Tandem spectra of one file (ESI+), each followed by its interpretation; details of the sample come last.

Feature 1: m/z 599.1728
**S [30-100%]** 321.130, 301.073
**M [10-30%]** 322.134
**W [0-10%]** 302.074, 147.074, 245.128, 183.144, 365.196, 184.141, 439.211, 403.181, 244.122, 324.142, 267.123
No formula scored well. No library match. Retention 8.9 min.

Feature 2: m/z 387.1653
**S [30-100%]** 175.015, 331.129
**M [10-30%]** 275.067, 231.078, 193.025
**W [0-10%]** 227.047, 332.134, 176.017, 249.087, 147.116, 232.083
Tentative formulas, best first: C19H23N4O5+ 0.15. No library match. Retention 10.5 min.

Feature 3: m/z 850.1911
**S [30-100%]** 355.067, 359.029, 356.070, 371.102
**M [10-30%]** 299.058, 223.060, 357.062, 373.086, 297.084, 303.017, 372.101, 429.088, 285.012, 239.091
Reads as siloxane background ion. Confidence 0.95. Retention 13.4 min.

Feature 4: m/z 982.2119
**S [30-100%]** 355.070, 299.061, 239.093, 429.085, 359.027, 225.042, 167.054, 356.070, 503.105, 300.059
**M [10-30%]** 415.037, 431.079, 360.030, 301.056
Reads as siloxane background ion. Confidence 0.95. Retention 19.7 min.

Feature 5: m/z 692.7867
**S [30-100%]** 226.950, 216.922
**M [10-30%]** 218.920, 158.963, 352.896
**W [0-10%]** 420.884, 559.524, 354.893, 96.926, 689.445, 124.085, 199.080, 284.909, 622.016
Reads as inorganic or metal-containing ion. Confidence 0.80. Retention 20.2 min.

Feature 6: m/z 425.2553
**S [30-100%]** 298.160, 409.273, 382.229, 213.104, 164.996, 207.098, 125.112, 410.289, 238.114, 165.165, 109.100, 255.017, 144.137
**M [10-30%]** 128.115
Low-mass fragments fit 165.165 C12H21+. No formula scored well. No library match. Retention 20.0 min.

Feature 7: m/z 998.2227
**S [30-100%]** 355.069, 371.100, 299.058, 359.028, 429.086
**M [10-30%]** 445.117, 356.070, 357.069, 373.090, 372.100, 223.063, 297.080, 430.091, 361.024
Reads as siloxane background ion. Confidence 0.95. Retention 13.4 min.

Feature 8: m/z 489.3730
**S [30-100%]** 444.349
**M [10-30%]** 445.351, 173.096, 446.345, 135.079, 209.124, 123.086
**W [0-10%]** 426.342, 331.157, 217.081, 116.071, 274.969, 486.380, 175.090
Mass differences fit CH3NO to 444.349. Low-mass fragments fit 116.071 C5H10NO2+. No formula scored well. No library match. Retention 9.8 min.

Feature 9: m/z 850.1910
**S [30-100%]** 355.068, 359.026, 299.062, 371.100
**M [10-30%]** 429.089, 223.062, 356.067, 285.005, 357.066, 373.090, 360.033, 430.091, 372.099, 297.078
Reads as siloxane background ion. Confidence 0.95. Retention 14.0 min.

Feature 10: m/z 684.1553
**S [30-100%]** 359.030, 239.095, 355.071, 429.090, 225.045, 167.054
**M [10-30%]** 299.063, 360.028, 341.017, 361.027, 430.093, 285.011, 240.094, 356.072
Reads as siloxane background ion. Confidence 0.95. Retention 13.7 min.

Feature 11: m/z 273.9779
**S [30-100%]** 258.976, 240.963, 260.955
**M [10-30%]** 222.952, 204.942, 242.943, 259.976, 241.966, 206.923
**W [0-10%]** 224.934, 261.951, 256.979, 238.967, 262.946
Reads as inorganic or metal-containing ion. Confidence 0.80. Retention 18.0 min.

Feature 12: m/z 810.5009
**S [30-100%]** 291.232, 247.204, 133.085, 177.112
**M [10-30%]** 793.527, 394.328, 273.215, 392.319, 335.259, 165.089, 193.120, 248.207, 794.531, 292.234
Ion formula probably C43H72NO13+. Confidence 0.51. Retention 11.4 min.
Peak formulas, by exact mass: m/z 133.085 C6H13O3+ | m/z 165.089 C10H13O2+ | m/z 177.112 C8H17O4+ | m/z 247.204 C17H27O+ | m/z 291.232 C19H31O2+ | m/z 335.259 C21H35O3+ | m/z 392.319 C24H42NO3+ | m/z 394.328 C24H44NO3+

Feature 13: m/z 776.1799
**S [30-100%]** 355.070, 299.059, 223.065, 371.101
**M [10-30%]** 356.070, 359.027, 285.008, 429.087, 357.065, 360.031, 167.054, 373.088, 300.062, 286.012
Reads as siloxane background ion. Confidence 0.95. Retention 12.7 min.

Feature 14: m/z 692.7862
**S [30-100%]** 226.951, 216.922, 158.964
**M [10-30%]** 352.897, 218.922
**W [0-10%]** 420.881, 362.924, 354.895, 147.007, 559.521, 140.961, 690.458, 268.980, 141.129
Reads as inorganic or metal-containing ion. Confidence 0.80. Retention 20.3 min.

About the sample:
Species named by the depositors: Colostethus panamansis
Mass spectrometer: maXis
Run details: setting: dorsal skin; extract: ethyl acetate; medium: R2A broth
Title: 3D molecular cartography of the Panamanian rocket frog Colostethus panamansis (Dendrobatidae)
